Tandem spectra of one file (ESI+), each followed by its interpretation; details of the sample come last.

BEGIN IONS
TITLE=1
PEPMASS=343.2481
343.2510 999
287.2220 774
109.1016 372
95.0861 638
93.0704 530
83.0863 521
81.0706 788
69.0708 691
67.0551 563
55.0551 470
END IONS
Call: Small ions: 109.1016 C8H13+, 95.0861 C7H11+, 93.0704 C7H9+. Energy setting: 27.5.

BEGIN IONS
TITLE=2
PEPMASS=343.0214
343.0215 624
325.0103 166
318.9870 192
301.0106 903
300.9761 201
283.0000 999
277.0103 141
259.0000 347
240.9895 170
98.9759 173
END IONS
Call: Reads as metal adduct ion. Energy setting: 27.5.

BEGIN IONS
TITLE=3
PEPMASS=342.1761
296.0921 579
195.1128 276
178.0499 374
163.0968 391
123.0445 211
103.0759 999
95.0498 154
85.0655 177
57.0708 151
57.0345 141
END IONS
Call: Small ions: 163.0968 C7H15O4+, 123.0445 C7H7O2+, 103.0759 C5H11O2+, 95.0498 C6H7O+, 85.0655 C5H9O+. Energy setting: 27.5.

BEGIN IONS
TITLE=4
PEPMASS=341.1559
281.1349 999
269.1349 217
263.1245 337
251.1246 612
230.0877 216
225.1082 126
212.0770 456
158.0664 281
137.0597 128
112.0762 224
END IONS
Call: Neutral losses: C2H4O2 to 281.1349. Small ions: 112.0762 C6H10NO+. Energy setting: 27.5.

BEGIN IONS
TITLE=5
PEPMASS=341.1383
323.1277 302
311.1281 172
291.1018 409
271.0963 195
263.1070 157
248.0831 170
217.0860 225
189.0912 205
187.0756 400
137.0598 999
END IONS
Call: Likely pinoresinol, COc1cc(C2OCC3C(c4ccc(O)c(OC)c4)OCC23)ccc1O (C20H22O6, [M+H-H2O]+). Energy setting: 27.5.
Possible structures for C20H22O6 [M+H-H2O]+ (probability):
  pinoresinol, COc1cc(C2OCC3C(c4ccc(O)c(OC)c4)OCC23)ccc1O 0.71
  COc1cc(C2c3cc(O)c(OC)cc3CC3C(O)OCC23)ccc1O 0.08
  COc1cc(C2c3cc(O)c(OC)cc3C(O)C3COCC23)ccc1O 0.07
  not listed 0.14
Peak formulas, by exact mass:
  137.0598 = C8H9O2+
  187.0756 = C12H11O2+ (C8H10O3 lost)
  189.0912 = C12H13O2+ (C8H8O3 lost)
  217.0860 = C13H13O3+ (C7H8O2 lost)
  248.0831 = C17H12O2+•
  263.1070 = C18H15O2+ (C2H6O3 lost)
  271.0963 = C16H15O4+ (C4H6O lost)
  291.1018 = C19H15O3+ (CH6O2 lost)
  311.1281 = C19H19O4+ (CH2O lost)
  323.1277 = C20H19O4+ (H2O lost)

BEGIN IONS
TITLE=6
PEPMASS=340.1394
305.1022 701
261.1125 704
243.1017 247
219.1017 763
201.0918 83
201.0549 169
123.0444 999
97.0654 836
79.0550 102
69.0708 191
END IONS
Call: Tentative composition C16H22NO7+. Energy setting: 27.5.
Peak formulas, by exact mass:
  69.0708 = C5H9+
  79.0550 = C6H7+
  97.0654 = C6H9O+
  123.0444 = C7H7O2+
  201.0918 = C13H13O2+ (C3H9NO5 lost)
  219.1017 = C13H15O3+ (C3H7NO4 lost)
  243.1017 = C15H15O3+ (CH7NO4 lost)
  261.1125 = C15H17O4+ (CH5NO3 lost)
  305.1022 = C16H17O6+ (H2O + NH3 lost)

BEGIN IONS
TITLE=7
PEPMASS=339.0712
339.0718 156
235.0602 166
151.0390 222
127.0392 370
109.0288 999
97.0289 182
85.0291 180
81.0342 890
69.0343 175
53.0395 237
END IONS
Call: Ion C15H15O9+, likely [M+H]+ of C15H14O9; structure open. Energy setting: 27.5.
Peak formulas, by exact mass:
  53.0395 = C4H5+
  69.0343 = C4H5O+
  81.0342 = C5H5O+
  85.0291 = C4H5O2+
  97.0289 = C5H5O2+
  109.0288 = C6H5O2+
  127.0392 = C6H7O3+
  151.0390 = C8H7O3+ (C7H8O6 lost)
  235.0602 = C12H11O5+ (C3H4O4 lost)
  339.0718 = precursor

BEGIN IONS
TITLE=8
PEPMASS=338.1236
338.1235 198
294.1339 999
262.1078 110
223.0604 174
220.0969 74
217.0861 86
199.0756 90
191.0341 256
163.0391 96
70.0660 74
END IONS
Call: Ion C16H20NO7+, likely [M+H]+ of C16H19NO7; structure open. Energy setting: 27.5.
Peak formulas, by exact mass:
  70.0660 = C4H8N+
  163.0391 = C9H7O3+ (C7H13NO4 lost)
  191.0341 = C10H7O4+ (C6H13NO3 lost)
  199.0756 = C13H11O2+ (C3H9NO5 lost)
  217.0861 = C13H13O3+ (C3H7NO4 lost)
  220.0969 = C12H14NO3+ (C4H6O4 lost)
  223.0604 = C11H11O5+ (C5H9NO2 lost)
  262.1078 = C14H16NO4+ (C2H4O3 lost)
  294.1339 = C15H20NO5+ (CO2 lost)
  338.1235 = precursor

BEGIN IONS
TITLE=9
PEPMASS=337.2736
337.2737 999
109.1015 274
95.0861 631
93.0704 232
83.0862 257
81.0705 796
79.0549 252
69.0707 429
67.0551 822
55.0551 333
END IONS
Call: Probably MG 18:2, C21H38O4, as [M+H-H2O]+. Energy setting: 27.5.
Peak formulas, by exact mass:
  55.0551 = C4H7+
  67.0551 = C5H7+
  69.0707 = C5H9+
  79.0549 = C6H7+
  81.0705 = C6H9+
  83.0862 = C6H11+
  93.0704 = C7H9+
  95.0861 = C7H11+
  109.1015 = C8H13+
  337.2737 = precursor

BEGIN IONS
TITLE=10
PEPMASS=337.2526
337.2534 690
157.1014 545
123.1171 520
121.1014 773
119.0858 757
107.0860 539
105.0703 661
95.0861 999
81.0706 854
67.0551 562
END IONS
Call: Tentative composition C24H33O+. Energy setting: 27.5.
Peak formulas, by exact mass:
  67.0551 = C5H7+
  81.0706 = C6H9+
  95.0861 = C7H11+
  105.0703 = C8H9+
  107.0860 = C8H11+
  119.0858 = C9H11+
  121.1014 = C9H13+
  123.1171 = C9H15+
  157.1014 = C12H13+ (C12H20O lost)
  337.2534 = precursor

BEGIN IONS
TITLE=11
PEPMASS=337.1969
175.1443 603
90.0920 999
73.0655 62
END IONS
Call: Neutral losses: C6H10O5 to 175.1443. Ranked ion formulas (unconfirmed): C14H29N2O7+ 0.73. If C14H29N2O7+: main product ions: 175.1443 C8H19N2O2+, 90.0920 C4H12NO+, 73.0655 C4H9O+. Energy setting: 27.5.

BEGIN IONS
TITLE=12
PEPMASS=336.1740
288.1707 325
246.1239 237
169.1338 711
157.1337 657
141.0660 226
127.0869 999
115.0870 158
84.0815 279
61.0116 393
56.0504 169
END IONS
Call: Neutral losses: CH4S to 288.1707. Small ions: 169.1338 C9H17N2O+, 157.1337 C8H17N2O+, 141.0660 C6H9N2O2+, 127.0869 C6H11N2O+, 115.0870 C5H11N2O+. Ranked ion formulas (unconfirmed): C17H26N3O2S+ 0.41. Energy setting: 27.5.

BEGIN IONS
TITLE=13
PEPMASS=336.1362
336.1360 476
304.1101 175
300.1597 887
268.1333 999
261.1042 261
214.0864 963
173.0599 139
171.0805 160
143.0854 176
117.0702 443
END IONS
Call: Ion C18H23ClNO3+, likely [M+H]+ of C18H22ClNO3; structure open. Energy setting: 27.5.
Possible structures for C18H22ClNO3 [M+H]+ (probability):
  COC1CCC2(CC1)NC(=O)C(Cl)(c1cc(C)ccc1C)C2=O (in silico) 0.13
  not listed 0.87
Peak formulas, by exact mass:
  117.0702 = C9H9+
  143.0854 = C11H11+ (C7H12ClNO3 lost)
  171.0805 = C12H11O+ (C6H12ClNO2 lost)
  173.0599 = C11H9O2+ (C7H14ClNO lost)
  214.0864 = C13H12NO2+ (C5H11ClO lost)
  261.1042 = C16H18ClO+ (C2H5NO2 lost)
  268.1333 = C17H18NO2+ (CH5ClO lost)
  300.1597 = C18H22NO3+ (HCl lost)
  304.1101 = C17H19ClNO2+ (CH4O lost)
  336.1360 = precursor

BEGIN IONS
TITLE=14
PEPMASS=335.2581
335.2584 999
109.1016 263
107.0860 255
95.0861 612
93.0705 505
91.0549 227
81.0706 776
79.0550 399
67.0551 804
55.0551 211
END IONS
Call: A weak lead: MG 18:3, C21H36O4, [M+H-H2O]+. Energy setting: 27.5.
Peak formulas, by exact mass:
  55.0551 = C4H7+
  67.0551 = C5H7+
  79.0550 = C6H7+
  81.0706 = C6H9+
  91.0549 = C7H7+
  93.0705 = C7H9+
  95.0861 = C7H11+
  107.0860 = C8H11+
  109.1016 = C8H13+
  335.2584 = precursor

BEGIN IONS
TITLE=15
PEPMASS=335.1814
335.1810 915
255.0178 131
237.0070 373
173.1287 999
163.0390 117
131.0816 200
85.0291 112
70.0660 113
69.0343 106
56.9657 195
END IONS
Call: Neutral losses: C6H10O5 to 173.1287. Small ions: 173.1287 C8H17N2O2+, 131.0816 C5H11N2O2+, 85.0291 C4H5O2+. Energy setting: 27.5.

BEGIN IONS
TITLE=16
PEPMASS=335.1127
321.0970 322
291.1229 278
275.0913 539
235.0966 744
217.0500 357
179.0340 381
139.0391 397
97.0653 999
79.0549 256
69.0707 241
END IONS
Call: Tentative composition C17H19O7+. Energy setting: 27.5.
Peak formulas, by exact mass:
  69.0707 = C5H9+
  79.0549 = C6H7+
  97.0653 = C6H9O+
  139.0391 = C7H7O3+ (C10H12O4 lost)
  179.0340 = C9H7O4+ (C8H12O3 lost)
  217.0500 = C12H9O4+ (C5H10O3 lost)
  235.0966 = C13H15O4+ (C4H4O3 lost)
  275.0913 = C15H15O5+ (C2H4O2 lost)
  291.1229 = C16H19O5+ (CO2 lost)
  321.0970 = C16H17O7+ (CH2 lost)

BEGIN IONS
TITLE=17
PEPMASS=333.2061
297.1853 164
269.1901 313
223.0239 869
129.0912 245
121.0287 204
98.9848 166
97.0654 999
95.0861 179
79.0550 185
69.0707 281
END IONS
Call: Ion C20H29O4+, likely [M+H]+ of C20H28O4; structure open. Energy setting: 27.5.
Possible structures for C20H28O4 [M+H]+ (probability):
  Sordaricin, CC(C)C1=CC2CC3(C=O)C4CCC(C)C4CC2(CO)C13C(=O)O 0.16
  CC1CCC2(CO)C(C(=O)O)=CCCC2C1(C)CCc1ccoc1 0.06
  gibberellin A14 aldehyde, C=C1CC23CC1CCC2C1(C)CCC(O)C(C)(C(=O)O)C1C3C=O 0.03
  not listed 0.75
Peak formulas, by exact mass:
  69.0707 = C5H9+
  79.0550 = C6H7+
  95.0861 = C7H11+
  97.0654 = C6H9O+
  121.0287 = C7H5O2+
  129.0912 = C7H13O2+
  269.1901 = C19H25O+ (CH2O2 + H2O lost)
  297.1853 = C20H25O2+ (2 H2O lost)

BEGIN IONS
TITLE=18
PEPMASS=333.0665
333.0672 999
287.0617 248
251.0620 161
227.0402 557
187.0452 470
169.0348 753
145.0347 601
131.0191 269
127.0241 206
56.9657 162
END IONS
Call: Neutral losses: CH2O2 to 287.0617. Energy setting: 27.5.

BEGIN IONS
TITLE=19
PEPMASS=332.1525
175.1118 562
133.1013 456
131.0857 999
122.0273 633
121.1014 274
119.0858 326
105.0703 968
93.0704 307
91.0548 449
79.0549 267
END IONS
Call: Ion C15H26NO5S+, likely [M+H]+ of C15H25NO5S; structure open. Energy setting: 27.5.
Peak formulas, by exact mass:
  79.0549 = C6H7+
  91.0548 = C7H7+
  93.0704 = C7H9+
  105.0703 = C8H9+
  119.0858 = C9H11+
  121.1014 = C9H13+
  122.0273 = C3H8NO2S+
  131.0857 = C10H11+
  133.1013 = C10H13+ (C5H13NO5S lost)
  175.1118 = C12H15O+ (C3H11NO4S lost)

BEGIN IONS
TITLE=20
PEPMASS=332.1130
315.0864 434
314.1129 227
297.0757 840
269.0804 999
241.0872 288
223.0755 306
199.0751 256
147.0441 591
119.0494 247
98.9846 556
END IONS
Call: Neutral losses: NH3 to 315.0864, H2O + NH3 to 297.0757. Energy setting: 27.5.

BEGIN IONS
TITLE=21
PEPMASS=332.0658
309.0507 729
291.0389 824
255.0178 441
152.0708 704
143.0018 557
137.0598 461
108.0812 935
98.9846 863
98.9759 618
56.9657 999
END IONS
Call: Small ions: 152.0708 C8H10NO2+, 108.0812 C7H10N+. Energy setting: 27.5.

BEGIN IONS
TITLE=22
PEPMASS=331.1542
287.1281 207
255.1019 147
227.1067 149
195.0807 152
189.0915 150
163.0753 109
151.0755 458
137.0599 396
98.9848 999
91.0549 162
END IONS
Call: Ion C19H23O5+, likely [M+H]+ of C19H22O5; structure open. Energy setting: 27.5.
Peak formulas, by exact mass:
  91.0549 = C7H7+
  137.0599 = C8H9O2+ (C11H14O3 lost)
  151.0755 = C9H11O2+ (C10H12O3 lost)
  163.0753 = C10H11O2+ (C9H12O3 lost)
  189.0915 = C12H13O2+ (C7H10O3 lost)
  195.0807 = C14H11O+ (C5H12O4 lost)
  227.1067 = C15H15O2+ (C4H8O3 lost)
  255.1019 = C16H15O3+ (C3H8O2 lost)
  287.1281 = C17H19O4+ (C2H4O lost)

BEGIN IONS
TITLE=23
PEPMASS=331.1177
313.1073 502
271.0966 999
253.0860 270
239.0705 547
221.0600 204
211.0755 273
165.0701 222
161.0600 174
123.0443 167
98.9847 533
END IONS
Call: Ion C18H19O6+, likely [M+H]+ of C18H18O6; structure open. Energy setting: 27.5.
Peak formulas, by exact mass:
  123.0443 = C7H7O2+
  161.0600 = C10H9O2+ (C8H10O4 lost)
  165.0701 = C13H9+ (C5H10O6 lost)
  211.0755 = C14H11O2+ (C4H8O4 lost)
  221.0600 = C15H9O2+ (C3H10O4 lost)
  239.0705 = C15H11O3+ (C3H8O3 lost)
  253.0860 = C16H13O3+ (C2H6O3 lost)
  271.0966 = C16H15O4+ (C2H4O2 lost)
  313.1073 = C18H17O5+ (H2O lost)

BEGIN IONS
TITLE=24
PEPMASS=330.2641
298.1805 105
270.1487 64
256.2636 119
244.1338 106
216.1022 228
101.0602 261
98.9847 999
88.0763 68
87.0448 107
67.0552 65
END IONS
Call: Ion C18H36NO4+, likely [M+NH4]+ of C18H32O4; structure open. Some main peaks are unassigned, so the spectrum may be mixed. Energy setting: 27.5.

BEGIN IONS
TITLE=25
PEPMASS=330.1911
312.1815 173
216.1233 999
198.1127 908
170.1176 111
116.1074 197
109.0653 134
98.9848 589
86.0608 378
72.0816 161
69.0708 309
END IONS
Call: Ion C16H28NO6+, likely [M+H]+ of C16H27NO6; structure open. Energy setting: 27.5.
Peak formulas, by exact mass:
  69.0708 = C5H9+
  72.0816 = C4H10N+
  86.0608 = C4H8NO+
  109.0653 = C7H9O+
  116.1074 = C6H14NO+
  170.1176 = C9H16NO2+ (C7H12O4 lost)
  198.1127 = C10H16NO3+ (C6H12O3 lost)
  216.1233 = C10H18NO4+ (C6H10O2 lost)
  312.1815 = C16H26NO5+ (H2O lost)

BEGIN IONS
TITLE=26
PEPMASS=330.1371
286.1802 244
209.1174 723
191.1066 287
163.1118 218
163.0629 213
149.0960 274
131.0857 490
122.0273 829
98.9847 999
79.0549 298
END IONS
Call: Tentative composition C15H24NO5S+. Likely class: Carboxylic acids and derivatives. Energy setting: 27.5.
Peak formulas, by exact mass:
  79.0549 = C6H7+
  122.0273 = C3H8NO2S+
  131.0857 = C10H11+ (C5H13NO5S lost)
  149.0960 = C10H13O+ (C5H11NO4S lost)
  163.0629 = C9H9NO2+•
  163.1118 = C11H15O+ (C4H9NO4S lost)
  191.1066 = C12H15O2+ (C3H9NO3S lost)
  209.1174 = C12H17O3+ (C3H7NO2S lost)

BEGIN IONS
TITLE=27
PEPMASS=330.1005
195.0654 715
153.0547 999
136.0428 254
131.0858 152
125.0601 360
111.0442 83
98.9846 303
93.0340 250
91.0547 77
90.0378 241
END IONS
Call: Tentative composition C14H20NO6S+. Energy setting: 27.5.
Peak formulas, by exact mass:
  90.0378 = C3H8NS+
  91.0547 = C7H7+
  93.0340 = C6H5O+
  111.0442 = C6H7O2+
  125.0601 = C7H9O2+
  131.0858 = C10H11+ (C4H9NO6S lost)
  136.0428 = C4H10NO2S+ (C10H10O4 lost)
  153.0547 = C8H9O3+ (C6H11NO3S lost)
  195.0654 = C10H11O4+ (C4H9NO2S lost)

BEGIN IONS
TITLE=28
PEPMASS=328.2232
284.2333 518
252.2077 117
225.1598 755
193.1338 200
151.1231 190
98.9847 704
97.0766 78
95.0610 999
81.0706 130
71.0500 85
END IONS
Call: Tentative composition C16H30N3O4+. Energy setting: 27.5.
Peak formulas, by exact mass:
  71.0500 = C4H7O+
  81.0706 = C6H9+
  95.0610 = C5H7N2+
  97.0766 = C5H9N2+
  151.1231 = C9H15N2+ (C7H15NO4 lost)
  193.1338 = C11H17N2O+ (C5H13NO3 lost)
  225.1598 = C12H21N2O2+ (C4H9NO2 lost)
  252.2077 = C14H26N3O+ (C2H4O3 lost)
  284.2333 = C15H30N3O2+ (CO2 lost)

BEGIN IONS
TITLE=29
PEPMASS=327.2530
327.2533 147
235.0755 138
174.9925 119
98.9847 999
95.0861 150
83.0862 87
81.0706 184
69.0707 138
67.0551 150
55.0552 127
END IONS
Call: Composition C19H35O4+; not identified further. Some main peaks are unassigned, so the spectrum may be mixed. Energy setting: 27.5.

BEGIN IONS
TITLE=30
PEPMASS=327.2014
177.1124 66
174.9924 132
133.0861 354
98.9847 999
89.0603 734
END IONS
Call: Composition C14H31O8+; not identified further. Some main peaks are unassigned, so the spectrum may be mixed. Energy setting: 27.5.

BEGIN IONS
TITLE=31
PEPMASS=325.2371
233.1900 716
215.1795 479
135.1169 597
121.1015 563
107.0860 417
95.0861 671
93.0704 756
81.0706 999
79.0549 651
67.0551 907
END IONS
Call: Probably MG 16:3, C19H32O4, as [M+H]+. Energy setting: 27.5.
Peak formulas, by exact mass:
  67.0551 = C5H7+
  79.0549 = C6H7+
  81.0706 = C6H9+
  93.0704 = C7H9+
  95.0861 = C7H11+
  107.0860 = C8H11+
  121.1015 = C9H13+
  135.1169 = C10H15+ (C9H18O4 lost)
  215.1795 = C16H23+ (C3H10O4 lost)
  233.1900 = C16H25O+ (C3H8O3 lost)

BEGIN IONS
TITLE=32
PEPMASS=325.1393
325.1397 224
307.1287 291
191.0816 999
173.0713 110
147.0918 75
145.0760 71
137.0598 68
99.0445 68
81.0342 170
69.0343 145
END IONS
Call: Likely Quinoxalinedione + 2Methyl +, Cc1cc2[nH]c(=O)c(=O)n(CC(O)C(O)C(O)CO)c2cc1C (C15H20N2O6, [M+H]+). Energy setting: 27.5.
Possible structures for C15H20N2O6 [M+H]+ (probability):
  Quinoxalinedione + 2Methyl +, Cc1cc2[nH]c(=O)c(=O)n(CC(O)C(O)C(O)CO)c2cc1C 0.82
  not listed 0.18
Peak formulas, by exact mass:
  69.0343 = C4H5O+
  81.0342 = C5H5O+
  99.0445 = C5H7O2+
  137.0598 = C8H9O2+ (C7H12N2O4 lost)
  145.0760 = C9H9N2+ (C6H12O6 lost)
  147.0918 = C9H11N2+ (C6H10O6 lost)
  173.0713 = C10H9N2O+ (C5H12O5 lost)
  191.0816 = C10H11N2O2+ (piece *n1c(=O)c(=O)[nH]c2cc(C)c(C)cc21)
  307.1287 = C15H19N2O5+ (H2O lost)
  325.1397 = precursor

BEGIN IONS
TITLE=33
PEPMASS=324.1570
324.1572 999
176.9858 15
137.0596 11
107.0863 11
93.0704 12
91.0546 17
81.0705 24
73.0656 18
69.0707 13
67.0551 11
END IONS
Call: Small ions: 107.0863 C8H11+, 93.0704 C7H9+, 91.0546 C7H7+, 81.0705 C6H9+. Commonly read as 91.0546 (benzyl or tropylium), though other structures fit. Energy setting: 27.5.

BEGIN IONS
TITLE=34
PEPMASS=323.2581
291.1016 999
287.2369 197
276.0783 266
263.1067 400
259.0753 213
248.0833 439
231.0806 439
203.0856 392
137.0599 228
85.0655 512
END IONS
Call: Ion C20H35O3+, likely [M+H]+ of C20H34O3; structure open. Some main peaks are unassigned, so the spectrum may be mixed. Energy setting: 27.5.

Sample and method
Species named by the depositors: Adiantum capillus-veneris
Instrument: Q Exactive
Title: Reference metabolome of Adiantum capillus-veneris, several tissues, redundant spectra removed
